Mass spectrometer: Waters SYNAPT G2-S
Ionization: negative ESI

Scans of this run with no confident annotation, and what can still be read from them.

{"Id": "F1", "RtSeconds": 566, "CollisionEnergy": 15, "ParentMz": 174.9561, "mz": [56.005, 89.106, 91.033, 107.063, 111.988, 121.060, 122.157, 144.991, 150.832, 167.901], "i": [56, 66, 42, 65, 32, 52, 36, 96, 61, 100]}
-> Ion formula probably CH5O6P2-. Some main peaks are unassigned, so the spectrum may be mixed.

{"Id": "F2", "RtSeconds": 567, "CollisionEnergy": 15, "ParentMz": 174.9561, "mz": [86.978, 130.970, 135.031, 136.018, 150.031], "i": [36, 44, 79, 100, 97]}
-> Ion formula probably CH5O6P2-. Some main peaks are unassigned, so the spectrum may be mixed.

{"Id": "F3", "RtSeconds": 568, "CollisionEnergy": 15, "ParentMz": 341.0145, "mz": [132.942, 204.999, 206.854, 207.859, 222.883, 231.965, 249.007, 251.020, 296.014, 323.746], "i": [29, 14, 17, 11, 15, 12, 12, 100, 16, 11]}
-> Ion formula probably C13H9O11-. A better scan would help confirm this.

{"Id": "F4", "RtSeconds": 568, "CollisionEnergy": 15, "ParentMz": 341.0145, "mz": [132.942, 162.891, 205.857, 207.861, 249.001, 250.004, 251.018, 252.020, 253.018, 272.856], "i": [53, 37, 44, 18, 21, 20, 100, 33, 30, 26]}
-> Ion formula probably C13H9O11-. A better scan would help confirm this. Some main peaks are unassigned, so the spectrum may be mixed.

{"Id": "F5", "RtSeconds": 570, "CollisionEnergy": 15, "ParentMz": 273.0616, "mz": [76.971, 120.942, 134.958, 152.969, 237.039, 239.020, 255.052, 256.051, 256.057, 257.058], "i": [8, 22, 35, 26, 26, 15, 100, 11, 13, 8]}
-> Ion formula probably C12H17O3S2-.
Fragment ions: m/z 76.971 CHO2S- (C11H16OS lost); m/z 120.942 C2HO2S2- (C10H16O lost); m/z 134.958 C3H3O2S2- (C9H14O lost); m/z 152.969 C3H5O3S2- (C9H12 lost); m/z 239.020 C11H11O2S2- (CH6O lost); m/z 255.052 C12H15O2S2- (H2O lost)

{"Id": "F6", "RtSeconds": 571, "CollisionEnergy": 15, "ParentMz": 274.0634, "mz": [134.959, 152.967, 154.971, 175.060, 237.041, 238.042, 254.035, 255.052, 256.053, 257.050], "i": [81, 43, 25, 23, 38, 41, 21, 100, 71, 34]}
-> Mass differences fit H2O to 256.053, 2 H2O to 238.042.

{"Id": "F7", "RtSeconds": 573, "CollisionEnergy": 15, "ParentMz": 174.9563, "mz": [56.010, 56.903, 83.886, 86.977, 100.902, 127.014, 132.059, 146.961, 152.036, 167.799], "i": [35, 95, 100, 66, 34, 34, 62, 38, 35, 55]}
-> Possibly a dimer of the ion at 86.977. Mass differences fit CO to 146.961.

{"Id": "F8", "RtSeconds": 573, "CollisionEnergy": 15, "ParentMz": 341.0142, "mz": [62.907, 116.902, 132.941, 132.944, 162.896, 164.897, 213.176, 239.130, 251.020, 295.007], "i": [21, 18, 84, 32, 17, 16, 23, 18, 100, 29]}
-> Ion formula probably C13H9O11-. A better scan would help confirm this. Some main peaks are unassigned, so the spectrum may be mixed.

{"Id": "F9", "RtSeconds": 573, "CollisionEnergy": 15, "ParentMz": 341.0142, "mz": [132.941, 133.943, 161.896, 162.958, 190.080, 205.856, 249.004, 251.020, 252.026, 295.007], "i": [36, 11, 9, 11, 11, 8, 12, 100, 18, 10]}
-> Ion formula probably C13H9O11-. A better scan would help confirm this.
Fragment ions: m/z 251.020 C11H7O7- (C2H2O4 lost)

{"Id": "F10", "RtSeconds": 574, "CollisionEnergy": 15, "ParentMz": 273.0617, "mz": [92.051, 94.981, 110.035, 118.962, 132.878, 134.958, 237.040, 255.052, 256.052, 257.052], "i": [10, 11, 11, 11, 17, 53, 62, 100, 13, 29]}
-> Mass differences fit H2O to 255.052.

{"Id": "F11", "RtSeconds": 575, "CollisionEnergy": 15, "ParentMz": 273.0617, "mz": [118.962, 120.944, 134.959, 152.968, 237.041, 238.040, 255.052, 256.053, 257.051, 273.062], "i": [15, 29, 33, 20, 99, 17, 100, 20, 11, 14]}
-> Mass differences fit H2O to 255.052, 2 H2O to 237.041.

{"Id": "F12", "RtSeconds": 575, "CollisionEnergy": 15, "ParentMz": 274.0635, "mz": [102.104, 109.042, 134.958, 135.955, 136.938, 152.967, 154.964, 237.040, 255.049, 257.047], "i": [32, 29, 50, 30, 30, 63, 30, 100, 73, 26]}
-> Unassigned.

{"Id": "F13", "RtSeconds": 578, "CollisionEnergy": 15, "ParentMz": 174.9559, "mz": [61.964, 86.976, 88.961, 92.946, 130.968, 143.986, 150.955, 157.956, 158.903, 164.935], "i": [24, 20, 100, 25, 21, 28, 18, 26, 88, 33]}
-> Ion formula probably CH5O6P2-. Some main peaks are unassigned, so the spectrum may be mixed.

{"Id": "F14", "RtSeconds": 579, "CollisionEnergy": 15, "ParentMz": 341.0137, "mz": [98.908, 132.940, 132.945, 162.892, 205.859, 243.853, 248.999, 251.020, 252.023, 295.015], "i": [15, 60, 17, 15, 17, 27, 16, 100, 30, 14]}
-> Ion formula probably C13H9O11-. Some main peaks are unassigned, so the spectrum may be mixed.

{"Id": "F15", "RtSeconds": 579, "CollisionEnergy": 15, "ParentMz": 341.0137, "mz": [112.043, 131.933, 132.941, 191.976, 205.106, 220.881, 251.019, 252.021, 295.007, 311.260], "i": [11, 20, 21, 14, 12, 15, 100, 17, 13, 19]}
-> Ion formula probably C13H9O11-.
